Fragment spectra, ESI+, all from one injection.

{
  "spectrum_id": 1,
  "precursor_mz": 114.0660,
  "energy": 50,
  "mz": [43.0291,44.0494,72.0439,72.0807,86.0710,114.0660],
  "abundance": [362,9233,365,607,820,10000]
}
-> Likely Creatinine, CN1CC(=O)NC1=N (C4H7N3O, [M+H]+). Class: Carboxylic acids and derivatives. Retention 9.7 min.
Peak assignments: 44.0494 = C2H6N+ (C2H2N2O lost); 86.0710 = C3H8N3+ (CO lost); 114.0660 = C4H8N3O+ precursor
Structure candidates for C4H7N3O [M+H]+, most likely first: Creatinine, CN1CC(=O)NC1=N (0.86); none of these (0.14)

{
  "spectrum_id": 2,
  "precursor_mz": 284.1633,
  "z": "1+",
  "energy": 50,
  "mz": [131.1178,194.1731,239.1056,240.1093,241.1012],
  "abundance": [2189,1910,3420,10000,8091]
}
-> Mass differences fit C2H7N to 239.1056. Fragments with one fitting formula: 131.1178 C6H15N2O+. Retention 9.7 min.

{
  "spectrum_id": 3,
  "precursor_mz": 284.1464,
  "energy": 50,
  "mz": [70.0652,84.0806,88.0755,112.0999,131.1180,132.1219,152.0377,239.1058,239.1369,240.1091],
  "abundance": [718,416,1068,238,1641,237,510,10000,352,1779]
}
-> Fragments with one fitting formula: 131.1180 C6H15N2O+, 88.0755 C4H10NO+, 70.0652 C4H8N+. The spectrum may be mixed. Retention 9.7 min.

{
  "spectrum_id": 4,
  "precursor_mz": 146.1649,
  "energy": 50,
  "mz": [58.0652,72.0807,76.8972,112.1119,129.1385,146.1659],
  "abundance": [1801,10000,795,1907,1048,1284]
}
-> Likely spermidine, NCCCCNCCCN or a close isomer (C7H19N3, [M+H]+). Class: Organonitrogen compounds. Retention 9.7 min.
Peak assignments: 58.0652 = C3H8N+ (C4H12N2 lost); 72.0807 = C4H10N+ (C3H10N2 lost); 129.1385 = C7H17N2+ (NH3 lost); 146.1659 = C7H20N3+ precursor
Structure candidates for C7H19N3 [M+H]+, most likely first: spermidine, NCCCCNCCCN (0.48); none of these (0.52)

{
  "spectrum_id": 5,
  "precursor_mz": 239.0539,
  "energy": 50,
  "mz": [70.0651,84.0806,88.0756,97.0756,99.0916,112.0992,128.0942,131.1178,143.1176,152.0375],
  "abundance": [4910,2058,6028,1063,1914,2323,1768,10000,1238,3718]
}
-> Fragments with one fitting formula: 88.0756 C4H10NO+. The spectrum may be mixed. Retention 9.7 min.

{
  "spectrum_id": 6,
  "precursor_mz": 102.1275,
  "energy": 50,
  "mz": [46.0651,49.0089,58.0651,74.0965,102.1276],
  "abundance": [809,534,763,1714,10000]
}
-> Likely Triethylamine, CCN(CC)CC (C6H15N, [M+H]+). Class: Organonitrogen compounds. The spectrum may be mixed. Retention 9.7 min.
Peak assignments: 46.0651 = C2H8N+ (C4H8 lost); 58.0651 = C3H8N+ (C3H8 lost); 74.0965 = C4H12N+ (C2H4 lost); 102.1276 = C6H16N+ precursor
Structure candidates for C6H15N [M+H]+, most likely first: Triethylamine, CCN(CC)CC (0.71); none of these (0.29)

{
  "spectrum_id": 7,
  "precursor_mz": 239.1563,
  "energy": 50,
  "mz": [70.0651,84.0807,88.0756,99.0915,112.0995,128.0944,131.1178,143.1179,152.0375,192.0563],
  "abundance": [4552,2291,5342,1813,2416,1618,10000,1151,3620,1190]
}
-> Fragments with one fitting formula: 99.0915 C5H11N2+, 84.0807 C5H10N+, 70.0651 C4H8N+. Possible markers: 84.0807 (lysine or pipecolate immonium), 70.0651 (proline immonium). The spectrum may be mixed. Retention 9.7 min.

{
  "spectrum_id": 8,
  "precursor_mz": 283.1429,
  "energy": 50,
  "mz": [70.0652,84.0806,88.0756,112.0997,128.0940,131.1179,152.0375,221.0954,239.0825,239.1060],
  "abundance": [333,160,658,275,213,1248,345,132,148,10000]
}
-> Candidate ion formulas, none certain: C17H19N2O2+ (88% of fragment height); C9H23N4O4S+ (95% of fragment height). Fragments with one fitting formula: 131.1179 C6H15N2O+, 88.0756 C4H10NO+. Retention 9.7 min.

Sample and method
Organism or sample type: Homo sapiens (uninfected)
Acquired on: Thermo Orbitrap Exploris 240
This injection: time: 8 h; material: red blood cells; treatment: vehicle (DMSO); health: uninfected; chromatography: HILIC; Atlantis Premier BEH Z-HILIC (100 x 2.1mm, 1.7um)
Data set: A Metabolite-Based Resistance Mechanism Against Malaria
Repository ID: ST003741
